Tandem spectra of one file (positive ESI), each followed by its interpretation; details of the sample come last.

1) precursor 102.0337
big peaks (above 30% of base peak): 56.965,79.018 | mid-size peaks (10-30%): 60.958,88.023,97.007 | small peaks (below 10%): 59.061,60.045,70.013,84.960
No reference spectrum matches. No formula scored well. RT = 289 s

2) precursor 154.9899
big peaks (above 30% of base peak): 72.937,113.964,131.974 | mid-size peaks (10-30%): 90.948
Reads as inorganic or metal-containing ion. Estimated probability 0.80. RT = 289 s

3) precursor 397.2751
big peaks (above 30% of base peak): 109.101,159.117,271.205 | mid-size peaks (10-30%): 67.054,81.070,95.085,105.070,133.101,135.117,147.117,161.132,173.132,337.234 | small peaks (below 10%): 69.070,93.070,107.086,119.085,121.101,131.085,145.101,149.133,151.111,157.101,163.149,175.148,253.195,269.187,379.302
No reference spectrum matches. No formula scored well. Fragments with one fitting formula: 173.132 C13H17+, 161.132 C12H17+, 159.117 C12H15+, 157.101 C12H13+, 151.111 C10H15O+, 149.133 C11H17+, 147.117 C11H15+, 145.101 C11H13+, 135.117 C10H15+, 133.101 C10H13+, 131.085 C10H11+, 121.101 C9H13+, 119.085 C9H11+, 109.101 C8H13+, 107.086 C8H11+, 105.070 C8H9+, 95.085 C7H11+, 93.070 C7H9+, 81.070 C6H9+, 69.070 C5H9+, 67.054 C5H7+. RT = 290 s

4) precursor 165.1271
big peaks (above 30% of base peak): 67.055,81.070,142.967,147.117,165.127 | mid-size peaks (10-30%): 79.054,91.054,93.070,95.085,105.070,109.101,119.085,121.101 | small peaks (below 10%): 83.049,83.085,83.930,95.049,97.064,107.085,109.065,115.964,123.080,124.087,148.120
Composition C11H17O+; not identified further. Estimated probability 1.00. RT = 291 s.
Assigned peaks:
  165.127 precursor
  147.117 C11H15+
  123.080 C8H11O+
  121.101 C9H13+
  119.085 C9H11+
  109.101 C8H13+
  109.065 C7H9O+
  107.085 C8H11+
  105.070 C8H9+
  97.064 C6H9O+
  95.085 C7H11+
  95.049 C6H7O+
  93.070 C7H9+
  91.054 C7H7+
  83.085 C6H11+
  83.049 C5H7O+
  81.070 C6H9+
  79.054 C6H7+
  67.055 C5H7+

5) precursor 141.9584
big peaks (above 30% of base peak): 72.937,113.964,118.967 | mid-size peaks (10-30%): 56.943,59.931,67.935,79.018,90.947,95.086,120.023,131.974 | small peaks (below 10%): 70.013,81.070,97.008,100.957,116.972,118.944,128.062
Reads as inorganic or metal-containing ion. Estimated probability 0.80. RT = 292 s

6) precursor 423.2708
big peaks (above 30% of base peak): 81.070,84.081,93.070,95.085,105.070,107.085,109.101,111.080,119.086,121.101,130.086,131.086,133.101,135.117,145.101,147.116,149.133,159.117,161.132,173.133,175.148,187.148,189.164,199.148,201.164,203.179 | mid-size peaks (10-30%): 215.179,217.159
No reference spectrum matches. No formula scored well. Fragments with one fitting formula: 173.133 C13H17+, 161.132 C12H17+, 159.117 C12H15+, 149.133 C11H17+, 147.116 C11H15+, 145.101 C11H13+, 135.117 C10H15+, 133.101 C10H13+, 131.086 C10H11+, 130.086 C6H12NO2+, 121.101 C9H13+, 119.086 C9H11+, 111.080 C7H11O+, 109.101 C8H13+, 107.085 C8H11+, 105.070 C8H9+, 95.085 C7H11+, 93.070 C7H9+, 84.081 C5H10N+, 81.070 C6H9+. RT = 294 s

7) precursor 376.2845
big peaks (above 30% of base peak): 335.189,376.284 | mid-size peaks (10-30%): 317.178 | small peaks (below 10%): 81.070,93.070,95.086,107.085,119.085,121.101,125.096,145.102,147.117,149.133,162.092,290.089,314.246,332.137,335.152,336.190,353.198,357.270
Composition C23H38NO3+; not identified further. A better scan would help confirm this. RT = 294 s

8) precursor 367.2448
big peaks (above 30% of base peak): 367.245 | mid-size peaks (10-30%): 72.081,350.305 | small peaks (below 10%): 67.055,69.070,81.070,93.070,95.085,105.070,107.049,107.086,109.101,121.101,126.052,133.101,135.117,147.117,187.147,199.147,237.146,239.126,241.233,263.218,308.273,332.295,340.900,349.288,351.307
Composition C19H36NaO5+; not identified further. RT = 295 s

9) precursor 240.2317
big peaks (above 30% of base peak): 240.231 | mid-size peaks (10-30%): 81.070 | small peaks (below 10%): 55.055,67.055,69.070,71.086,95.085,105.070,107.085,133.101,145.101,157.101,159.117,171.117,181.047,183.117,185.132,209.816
Ion formula probably C15H30NO+. RT = 298 s

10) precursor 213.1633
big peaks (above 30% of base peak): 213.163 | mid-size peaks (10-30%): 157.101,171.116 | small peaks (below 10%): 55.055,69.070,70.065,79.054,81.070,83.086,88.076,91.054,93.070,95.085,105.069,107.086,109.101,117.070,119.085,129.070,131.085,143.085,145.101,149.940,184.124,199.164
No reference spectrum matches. No formula scored well. Mass differences fit C3H6 to 171.116, C4H8 to 157.101, C5H8 to 145.101. Fragments with one fitting formula: 171.116 C13H15+, 157.101 C12H13+, 145.101 C11H13+, 143.085 C11H11+, 131.085 C10H11+, 129.070 C10H9+, 119.085 C9H11+, 117.070 C9H9+, 109.101 C8H13+, 107.086 C8H11+, 105.069 C8H9+, 95.085 C7H11+, 93.070 C7H9+, 91.054 C7H7+, 83.086 C6H11+, 81.070 C6H9+, 79.054 C6H7+, 69.070 C5H9+, 55.055 C4H7+. RT = 298 s

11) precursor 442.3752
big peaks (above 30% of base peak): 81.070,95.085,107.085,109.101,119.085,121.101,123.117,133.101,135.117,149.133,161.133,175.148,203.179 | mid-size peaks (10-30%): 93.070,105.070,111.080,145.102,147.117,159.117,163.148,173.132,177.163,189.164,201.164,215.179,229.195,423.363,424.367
Composition C30H49O2+; not identified further. What was isolated is the M+1 isotope of that ion. Estimated probability 0.97. RT = 299 s

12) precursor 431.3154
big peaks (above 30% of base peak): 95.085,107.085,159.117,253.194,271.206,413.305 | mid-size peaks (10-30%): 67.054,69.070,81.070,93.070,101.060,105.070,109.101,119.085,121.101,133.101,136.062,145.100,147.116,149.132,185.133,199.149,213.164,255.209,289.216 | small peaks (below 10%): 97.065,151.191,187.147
Likely CC(CCCC(CO)C(=O)O)C1CCC2C3C(O)CC4CC(O)CCC4(C)C3CC(O)C12C or a close isomer (C27H46O6, [M+H-2H2O]+). Likely class: Steroids and steroid derivatives. Estimated probability 0.82. RT = 302 s.
Assigned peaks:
  413.305 C27H41O3+
  289.216 C19H29O2+
  271.206 C19H27O+
  253.194 C19H25+
  213.164 C16H21+
  199.149 C15H19+
  187.147 C14H19+
  185.133 C14H17+
  159.117 C12H15+
  149.132 C11H17+
  147.116 C11H15+
  145.100 C11H13+
  133.101 C10H13+
  121.101 C9H13+
  119.085 C9H11+
  109.101 C8H13+
  107.085 C8H11+
  105.070 C8H9+
  101.060 C5H9O2+
  97.065 C6H9O+
  95.085 C7H11+
  93.070 C7H9+
  81.070 C6H9+
  69.070 C5H9+
  67.054 C5H7+
Chance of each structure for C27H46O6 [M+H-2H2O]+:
  CC(CCCC(CO)C(=O)O)C1CCC2C3C(O)CC4CC(O)CCC4(C)C3CC(O)C12C (0.29)
  CC(CCC(O)C(C)C(=O)O)C1CCC2C3C(O)CC4CC(O)CCC4(C)C3CC(O)C12C (0.07)
  CC(CC(O)CC(C)C1CCC2C3C(O)CC4CC(O)CCC4(C)C3CC(O)C12C)C(=O)O (0.04)
  none of these (0.60)

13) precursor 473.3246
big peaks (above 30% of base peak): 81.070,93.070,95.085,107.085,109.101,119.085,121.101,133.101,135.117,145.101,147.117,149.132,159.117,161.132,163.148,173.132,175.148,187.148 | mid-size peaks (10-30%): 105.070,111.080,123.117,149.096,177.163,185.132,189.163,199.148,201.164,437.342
C29H45O5+; most likely C29H44O5 as [M+H]+. No structure assigned. Estimated probability 0.74. RT = 305 s.
Assigned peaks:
  201.164 C15H21+
  199.148 C15H19+
  189.163 C14H21+
  187.148 C14H19+
  185.132 C14H17+
  177.163 C13H21+
  175.148 C13H19+
  173.132 C13H17+
  163.148 C12H19+
  161.132 C12H17+
  159.117 C12H15+
  149.132 C11H17+
  149.096 C10H13O+
  147.117 C11H15+
  145.101 C11H13+
  135.117 C10H15+
  133.101 C10H13+
  123.117 C9H15+
  121.101 C9H13+
  119.085 C9H11+
  111.080 C7H11O+
  109.101 C8H13+
  107.085 C8H11+
  105.070 C8H9+
  95.085 C7H11+
  93.070 C7H9+
  81.070 C6H9+

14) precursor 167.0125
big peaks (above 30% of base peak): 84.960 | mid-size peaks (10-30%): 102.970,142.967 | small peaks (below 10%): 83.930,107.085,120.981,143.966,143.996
Reads as inorganic or metal-containing ion. Estimated probability 0.80. RT = 305 s

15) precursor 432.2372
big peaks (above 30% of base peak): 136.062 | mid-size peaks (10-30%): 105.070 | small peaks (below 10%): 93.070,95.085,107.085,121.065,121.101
Ion formula probably C24H34NO6+. A better scan would help confirm this. RT = 306 s

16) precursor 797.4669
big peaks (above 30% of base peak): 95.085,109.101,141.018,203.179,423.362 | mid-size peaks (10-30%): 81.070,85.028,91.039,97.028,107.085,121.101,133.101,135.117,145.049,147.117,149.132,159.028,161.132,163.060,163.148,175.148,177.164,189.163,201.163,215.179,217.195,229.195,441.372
[M+H]+ of C42H68O14; a weak lead is Soyasaponin III, CC1(C)CC(O)C2(C)CCC3(C)C(=CCC4C5(C)CCC(OC6OC(C(=O)O)C(O)C(O)C6OC6OC(CO)C(O)C(O)C6O)C(C)(CO)C5CCC43C)C2C1 or something close to it. Estimated probability 0.52. RT = 306 s.
Assigned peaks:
  441.372 C30H49O2+
  423.362 C30H47O+
  229.195 C17H25+
  217.195 C16H25+
  215.179 C16H23+
  203.179 C15H23+
  201.163 C15H21+
  189.163 C14H21+
  177.164 C13H21+
  175.148 C13H19+
  163.148 C12H19+
  163.060 C6H11O5+
  161.132 C12H17+
  159.028 C6H7O5+
  149.132 C11H17+
  147.117 C11H15+
  145.049 C6H9O4+
  141.018 C6H5O4+
  135.117 C10H15+
  133.101 C10H13+
  121.101 C9H13+
  109.101 C8H13+
  107.085 C8H11+
  97.028 C5H5O2+
  95.085 C7H11+
  91.039 C3H7O3+
  85.028 C4H5O2+
  81.070 C6H9+
Chance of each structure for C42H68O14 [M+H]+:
  Soyasaponin III, CC1(C)CC(O)C2(C)CCC3(C)C(=CCC4C5(C)CCC(OC6OC(C(=O)O)C(O)C(O)C6OC6OC(CO)C(O)C(O)C6O)C(C)(CO)C5CCC43C)C2C1 (0.29)
  none of these (0.71)

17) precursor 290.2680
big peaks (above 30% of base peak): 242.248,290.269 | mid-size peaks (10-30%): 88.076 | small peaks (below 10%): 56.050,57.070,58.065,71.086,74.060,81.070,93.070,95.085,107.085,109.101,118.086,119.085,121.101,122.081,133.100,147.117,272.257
C16H36NO3+; most likely C16H35NO3 as [M+H]+. No structure assigned. Estimated probability 0.86. RT = 307 s.
Assigned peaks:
  290.269 precursor
  242.248 C15H32NO+
  147.117 C11H15+
  133.100 C10H13+
  122.081 C4H12NO3+
  121.101 C9H13+
  119.085 C9H11+
  118.086 C5H12NO2+
  109.101 C8H13+
  107.085 C8H11+
  95.085 C7H11+
  93.070 C7H9+
  88.076 C4H10NO+
  81.070 C6H9+
  74.060 C3H8NO+
  71.086 C5H11+
  58.065 C3H8N+
  57.070 C4H9+
  56.050 C3H6N+
Chance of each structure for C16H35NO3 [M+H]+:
  N,N-bis(2-hydroxyethyl)dodecan-1-amine oxide, CCCCCCCCCCCC[N+]([O-])(CCO)CCO (0.49)
  none of these (0.51)

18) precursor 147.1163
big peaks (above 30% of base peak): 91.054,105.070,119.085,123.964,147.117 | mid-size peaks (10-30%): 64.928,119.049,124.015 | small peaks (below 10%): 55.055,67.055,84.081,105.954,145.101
Ion formula probably C11H15+. Estimated probability 0.89. RT = 309 s.
Assigned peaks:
  147.117 precursor
  119.085 C9H11+
  105.070 C8H9+
  91.054 C7H7+
  67.055 C5H7+
  55.055 C4H7+

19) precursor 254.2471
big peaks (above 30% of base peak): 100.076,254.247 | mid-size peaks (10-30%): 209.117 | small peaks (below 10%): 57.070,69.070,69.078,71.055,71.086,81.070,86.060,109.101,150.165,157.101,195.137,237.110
Ion formula probably C16H32NO+. Estimated probability 0.80. RT = 311 s.
Assigned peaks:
  254.247 precursor
  109.101 C8H13+
  100.076 C5H10NO+
  86.060 C4H8NO+
  81.070 C6H9+
  71.086 C5H11+
  69.070 C5H9+
  57.070 C4H9+

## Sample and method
Organism or sample type: Mus musculus
Acquired on: Q Exactive
Study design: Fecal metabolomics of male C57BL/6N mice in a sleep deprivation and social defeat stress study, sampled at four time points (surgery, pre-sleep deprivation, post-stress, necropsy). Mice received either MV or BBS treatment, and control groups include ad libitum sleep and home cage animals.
Sample metadata: strain: C57BL/6N; material: stool; time: necropsy; method: C18 reverse phase, positive mode, Q Exactive; extract: methanol-water (1:1); latitude and longitude as deposited: 42.06 N, 87.67 W; sleep: sleep deprivation; treatment: MV
Title: ONR Primary - Stool
